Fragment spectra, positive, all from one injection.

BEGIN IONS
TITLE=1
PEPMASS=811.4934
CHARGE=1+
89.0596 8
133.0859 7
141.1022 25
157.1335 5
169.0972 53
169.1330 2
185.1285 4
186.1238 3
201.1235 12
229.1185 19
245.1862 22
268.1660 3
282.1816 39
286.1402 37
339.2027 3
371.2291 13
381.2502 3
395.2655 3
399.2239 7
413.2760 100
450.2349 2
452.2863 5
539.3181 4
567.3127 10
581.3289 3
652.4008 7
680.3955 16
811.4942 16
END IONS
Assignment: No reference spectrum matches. Formula: undetermined. Small ions: 169.0972 C8H13N2O2+, 141.1022 C7H13N2O+, 89.0596 C4H9O2+. tR 5.7 min.

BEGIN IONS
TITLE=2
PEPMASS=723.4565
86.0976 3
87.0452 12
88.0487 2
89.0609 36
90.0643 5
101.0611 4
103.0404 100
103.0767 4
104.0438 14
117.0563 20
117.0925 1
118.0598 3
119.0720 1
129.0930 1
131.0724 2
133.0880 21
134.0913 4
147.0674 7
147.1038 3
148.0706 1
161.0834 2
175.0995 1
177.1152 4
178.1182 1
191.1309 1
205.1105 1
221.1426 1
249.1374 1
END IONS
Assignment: Composition C32H68NO16+; not identified further. What was isolated is the M+1 isotope of that ion. tR 6.0 min.

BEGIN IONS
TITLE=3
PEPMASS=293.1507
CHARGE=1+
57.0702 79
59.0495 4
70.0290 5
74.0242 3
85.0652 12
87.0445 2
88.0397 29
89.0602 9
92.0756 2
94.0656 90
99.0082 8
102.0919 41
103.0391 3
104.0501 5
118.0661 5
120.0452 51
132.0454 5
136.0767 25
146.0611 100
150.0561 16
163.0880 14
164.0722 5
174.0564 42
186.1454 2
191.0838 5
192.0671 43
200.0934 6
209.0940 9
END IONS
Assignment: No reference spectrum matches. Formula: undetermined. Small ions: 104.0501 C7H6N+, 102.0919 C5H12NO+, 99.0082 C4H3O3+, 94.0656 C6H8N+, 89.0602 C4H9O2+, 88.0397 C3H6NO2+, 85.0652 C5H9O+, 57.0702 C4H9+. tR 6.1 min.

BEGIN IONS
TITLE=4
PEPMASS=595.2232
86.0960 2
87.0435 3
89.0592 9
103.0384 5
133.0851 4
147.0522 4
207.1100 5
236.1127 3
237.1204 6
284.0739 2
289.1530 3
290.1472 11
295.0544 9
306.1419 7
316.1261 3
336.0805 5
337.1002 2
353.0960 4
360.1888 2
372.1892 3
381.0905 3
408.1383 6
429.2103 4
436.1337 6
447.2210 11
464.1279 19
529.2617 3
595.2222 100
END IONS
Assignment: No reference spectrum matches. Formula: undetermined. Small ions: 103.0384 C4H7O3+, 89.0592 C4H9O2+, 87.0435 C4H7O2+, 86.0960 C5H12N+. Possible markers: 89.0592 (polyethylene glycol unit). tR 6.6 min.

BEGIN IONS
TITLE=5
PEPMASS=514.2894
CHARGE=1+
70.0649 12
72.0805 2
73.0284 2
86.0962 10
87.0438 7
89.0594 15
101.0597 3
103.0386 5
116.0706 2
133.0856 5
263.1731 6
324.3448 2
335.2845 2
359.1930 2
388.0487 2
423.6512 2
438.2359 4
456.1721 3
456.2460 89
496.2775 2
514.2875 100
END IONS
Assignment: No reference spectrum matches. Ranked ion formulas (unconfirmed): C26H41N3NaO6+ 0.21. Small ions: 103.0386 C4H7O3+, 89.0594 C4H9O2+, 87.0438 C4H7O2+, 86.0962 C5H12N+, 70.0649 C4H8N+. Possible markers: 89.0594 (polyethylene glycol unit). tR 5.9 min.

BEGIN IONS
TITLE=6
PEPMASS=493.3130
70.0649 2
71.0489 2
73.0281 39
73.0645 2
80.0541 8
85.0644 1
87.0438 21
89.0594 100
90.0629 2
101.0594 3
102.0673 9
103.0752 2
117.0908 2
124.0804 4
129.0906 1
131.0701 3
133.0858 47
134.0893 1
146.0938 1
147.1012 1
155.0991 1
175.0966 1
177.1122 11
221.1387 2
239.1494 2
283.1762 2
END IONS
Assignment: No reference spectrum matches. Ranked ion formulas (unconfirmed): C23H45N2O9+ 0.28. Small ions: 89.0594 C4H9O2+, 87.0438 C4H7O2+, 73.0281 C3H5O2+. Possible markers: 89.0594 (polyethylene glycol unit). tR 6.1 min.

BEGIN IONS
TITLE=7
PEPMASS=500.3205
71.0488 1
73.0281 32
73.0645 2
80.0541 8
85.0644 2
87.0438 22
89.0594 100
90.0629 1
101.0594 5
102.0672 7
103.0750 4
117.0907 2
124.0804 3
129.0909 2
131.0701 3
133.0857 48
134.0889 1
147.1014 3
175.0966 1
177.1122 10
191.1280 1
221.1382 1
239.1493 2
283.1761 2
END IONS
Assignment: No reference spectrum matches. Ranked ion formulas (unconfirmed): C26H46NO8+ 0.16. Small ions: 89.0594 C4H9O2+, 87.0438 C4H7O2+, 73.0281 C3H5O2+. Possible markers: 89.0594 (polyethylene glycol unit). tR 6.4 min.

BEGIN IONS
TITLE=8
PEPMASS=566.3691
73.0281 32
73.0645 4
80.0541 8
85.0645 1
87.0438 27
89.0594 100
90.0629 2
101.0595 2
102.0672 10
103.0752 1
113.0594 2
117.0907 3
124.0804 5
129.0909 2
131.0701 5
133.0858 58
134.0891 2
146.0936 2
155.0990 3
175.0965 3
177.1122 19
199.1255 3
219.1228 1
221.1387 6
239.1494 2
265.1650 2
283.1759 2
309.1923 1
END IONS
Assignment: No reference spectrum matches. Ranked ion formulas (unconfirmed): C31H52NO8+ 0.77. Assuming C31H52NO8+: fragments: 131.0701 C6H11O3+, 87.0438 C4H7O2+, 73.0645 C4H9O+, 73.0281 C3H5O2+. tR 6.7 min.

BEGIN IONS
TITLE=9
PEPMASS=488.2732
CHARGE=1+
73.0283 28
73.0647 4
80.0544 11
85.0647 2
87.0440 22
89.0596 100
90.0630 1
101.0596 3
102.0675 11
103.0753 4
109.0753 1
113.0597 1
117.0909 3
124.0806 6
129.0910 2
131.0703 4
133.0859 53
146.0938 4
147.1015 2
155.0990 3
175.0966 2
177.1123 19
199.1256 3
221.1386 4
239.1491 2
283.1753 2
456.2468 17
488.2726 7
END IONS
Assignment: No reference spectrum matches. Formula: undetermined. Losses from the precursor: CH4O to 456.2468. Small ions: 89.0596 C4H9O2+, 87.0440 C4H7O2+, 73.0283 C3H5O2+. Possible markers: 89.0596 (polyethylene glycol unit). tR 5.9 min.

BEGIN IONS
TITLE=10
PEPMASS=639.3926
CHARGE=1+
80.0543 9
86.0961 5
87.0440 27 C4H7O2+
89.0597 100 C4H9O2+
101.0597 2
102.0676 7
116.0702 2
117.0908 4
120.0808 3
124.0804 4
131.0700 4
133.0860 50
134.0895 3
155.0996 2
175.0959 2
177.1126 12 C8H17O4+
221.1390 3
239.1476 2
283.1755 3
426.5019 2
583.7151 2
END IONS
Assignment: C29H60NaO13+; most likely C29H60O13 as [M+Na]+. No structure assigned. Class: Organooxygen compounds. Another ion of the same compound would help confirm this. tR 6.2 min.

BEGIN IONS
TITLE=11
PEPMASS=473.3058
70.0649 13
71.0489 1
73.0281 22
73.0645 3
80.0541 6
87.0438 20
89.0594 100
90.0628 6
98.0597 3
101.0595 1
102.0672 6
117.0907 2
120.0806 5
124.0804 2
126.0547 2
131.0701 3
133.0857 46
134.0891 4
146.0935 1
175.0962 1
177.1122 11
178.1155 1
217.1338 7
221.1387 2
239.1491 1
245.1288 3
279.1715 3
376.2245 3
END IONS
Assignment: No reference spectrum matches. Ranked ion formulas (unconfirmed): C24H45N2O5S+ 0.11. Small ions: 120.0806 C8H10N+, 89.0594 C4H9O2+, 87.0438 C4H7O2+, 73.0281 C3H5O2+, 70.0649 C4H8N+. Possible markers: 89.0594 (polyethylene glycol unit). tR 5.7 min.

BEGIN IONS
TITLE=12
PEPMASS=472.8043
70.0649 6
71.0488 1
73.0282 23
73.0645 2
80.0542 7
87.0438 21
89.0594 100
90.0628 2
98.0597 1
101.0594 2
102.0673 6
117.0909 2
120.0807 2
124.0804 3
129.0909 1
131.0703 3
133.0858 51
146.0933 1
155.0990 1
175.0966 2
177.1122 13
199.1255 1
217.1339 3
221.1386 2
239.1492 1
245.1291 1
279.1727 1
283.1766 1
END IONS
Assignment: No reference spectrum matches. Formula: undetermined. Small ions: 89.0594 C4H9O2+, 87.0438 C4H7O2+, 73.0282 C3H5O2+, 70.0649 C4H8N+. Possible markers: 89.0594 (polyethylene glycol unit). tR 5.7 min.

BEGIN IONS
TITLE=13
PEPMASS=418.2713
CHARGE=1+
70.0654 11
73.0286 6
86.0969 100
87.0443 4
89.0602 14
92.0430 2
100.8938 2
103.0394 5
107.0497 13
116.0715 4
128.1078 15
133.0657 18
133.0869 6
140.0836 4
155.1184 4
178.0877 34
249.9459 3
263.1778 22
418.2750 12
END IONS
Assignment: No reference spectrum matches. Formula: undetermined. Small ions: 107.0497 C7H7O+, 89.0602 C4H9O2+, 86.0969 C5H12N+, 73.0286 C3H5O2+, 70.0654 C4H8N+. Possible markers: 86.0969 (leucine or isoleucine immonium). tR 5.8 min.

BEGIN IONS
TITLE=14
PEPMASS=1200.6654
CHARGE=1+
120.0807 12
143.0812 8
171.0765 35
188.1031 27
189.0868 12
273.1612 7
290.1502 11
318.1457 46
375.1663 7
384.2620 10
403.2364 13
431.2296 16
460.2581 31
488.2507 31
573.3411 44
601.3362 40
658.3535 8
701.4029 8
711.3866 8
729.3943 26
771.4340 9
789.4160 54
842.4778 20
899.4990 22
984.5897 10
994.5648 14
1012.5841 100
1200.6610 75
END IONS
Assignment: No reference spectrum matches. Formula: undetermined. Small ions: 171.0765 C7H11N2O3+, 143.0812 C6H11N2O2+, 120.0807 C8H10N+. tR 5.9 min.

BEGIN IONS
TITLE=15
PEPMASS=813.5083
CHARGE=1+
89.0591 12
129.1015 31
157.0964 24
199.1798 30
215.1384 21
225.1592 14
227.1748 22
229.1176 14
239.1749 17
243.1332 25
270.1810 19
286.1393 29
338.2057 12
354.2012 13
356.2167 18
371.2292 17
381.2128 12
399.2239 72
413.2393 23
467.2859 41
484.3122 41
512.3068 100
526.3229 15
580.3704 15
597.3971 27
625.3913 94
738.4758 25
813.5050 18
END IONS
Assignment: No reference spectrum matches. Formula: undetermined. Losses from the precursor: C2H5NO2 to 738.4758. Small ions: 89.0591 C4H9O2+. tR 5.8 min.

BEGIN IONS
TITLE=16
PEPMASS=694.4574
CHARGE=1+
85.0646 1
87.0437 20 C4H7O2+
89.0594 100 C4H9O2+
101.0594 5 C5H9O2+
103.0386 8 C4H7O3+
103.0750 4 C5H11O2+
104.0419 1
117.0544 1
117.0907 1
129.0907 2
131.0700 5 C6H11O3+
131.1064 1
133.0857 59
147.1013 5 C7H15O3+
175.0968 2
177.1121 11 C8H17O4+
191.1276 3
195.1225 1
221.1383 3
235.1542 2
239.1492 1
279.1802 1
283.1762 1
323.2078 1
694.4611 1 C31H68NO15+ (precursor)
END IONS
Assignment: C31H68NO15+; most likely C31H64O15 as [M+NH4]+. No structure assigned. Class: Organooxygen compounds. tR 6.5 min.

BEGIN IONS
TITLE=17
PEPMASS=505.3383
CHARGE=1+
69.0697 3
70.0650 3
86.0963 99 C5H12N+
87.0439 6 C4H7O2+
89.0596 37
90.0630 6
120.0807 100 C8H10N+
130.0650 7 C9H8N+
131.0689 3
132.1021 4
133.0857 18
134.0891 6
159.0915 14 C10H11N2+
160.0950 7
170.0601 3
177.1122 2
199.1804 45 C11H23N2O+
214.0978 13 C12H12N3O+
215.1005 10
227.1754 25 C12H23N2O2+
233.1647 50 C14H21N2O+
245.1861 17 C12H25N2O3+
261.1595 25 C15H21N2O2+
279.1705 52 C15H23N2O3+
302.1577 4
346.1735 6
374.1698 4
374.2434 6 C21H32N3O3+ (loss of C6H13NO2)
END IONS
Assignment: [M+H]+ of C27H44N4O5; a weak lead is CC(C)CC(N)C(=O)NC(CC(C)C)C(=O)NC(CC(C)C)C(=O)NC(Cc1ccccc1)C(=O)O or something close to it. Class: Polypeptides. tR 6.1 min.
Possible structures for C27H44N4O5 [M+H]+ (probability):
- CC(C)CC(N)C(=O)NC(CC(C)C)C(=O)NC(CC(C)C)C(=O)NC(Cc1ccccc1)C(=O)O: 15%
- CCC(C)C(N)C(=O)NC(C(=O)NC(C(=O)NC(Cc1ccccc1)C(=O)O)C(C)CC)C(C)CC: 6%
- something else: 79%

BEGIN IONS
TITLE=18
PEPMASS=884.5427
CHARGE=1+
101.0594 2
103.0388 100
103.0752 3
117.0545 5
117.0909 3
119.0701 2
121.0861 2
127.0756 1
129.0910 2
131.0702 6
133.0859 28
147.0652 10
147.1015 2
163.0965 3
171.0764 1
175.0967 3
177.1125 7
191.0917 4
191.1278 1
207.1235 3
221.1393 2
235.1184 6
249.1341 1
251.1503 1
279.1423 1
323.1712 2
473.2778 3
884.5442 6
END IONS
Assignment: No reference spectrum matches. Formula: undetermined. Small ions: 131.0702 C6H11O3+, 117.0545 C5H9O3+, 103.0388 C4H7O3+. tR 6.0 min.

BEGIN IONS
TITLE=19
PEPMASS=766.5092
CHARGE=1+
86.0962 26 C5H12N+
98.0598 17 C5H8NO+
181.0970 25 C9H13N2O2+
183.1491 68 C10H19N2O+
184.1523 24
211.1440 42 C11H19N2O2+
212.1470 16
278.1503 19 C14H20N3O3+
294.1814 29 C15H24N3O3+
296.1606 32
297.1638 19 C23H21+
312.1920 21
381.2501 18 C19H33N4O4+
382.2534 20
391.2345 18 C20H31N4O4+
392.2373 20
409.2453 50 C20H33N4O5+
410.2480 52
494.3328 19
495.3363 35
505.3201 24 C21H43N7O7+•
522.3278 42 C26H44N5O6+
523.3309 100
557.3730 23
608.4196 18 C35H54N5O4+ (loss of C3H14N2O5)
636.4149 88
653.4221 18 C32H57N6O8+ (loss of C6H11NO)
654.4252 91 C36H56N5O6+ (loss of C2H12N2O3)
END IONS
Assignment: C38H68N7O9+; most likely C38H67N7O9 as [M+H]+. No structure assigned. A better scan would help confirm this. tR 5.9 min.

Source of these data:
Organism or sample type: Burkholderia
Acquired on: Orbitrap ID-X
Study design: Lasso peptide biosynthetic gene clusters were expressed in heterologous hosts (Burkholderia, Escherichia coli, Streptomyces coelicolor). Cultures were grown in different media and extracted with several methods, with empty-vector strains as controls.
Sample: method: Orbitrap ID-X LC-MS/MS; extract: XAD resin; medium: M20
Dataset: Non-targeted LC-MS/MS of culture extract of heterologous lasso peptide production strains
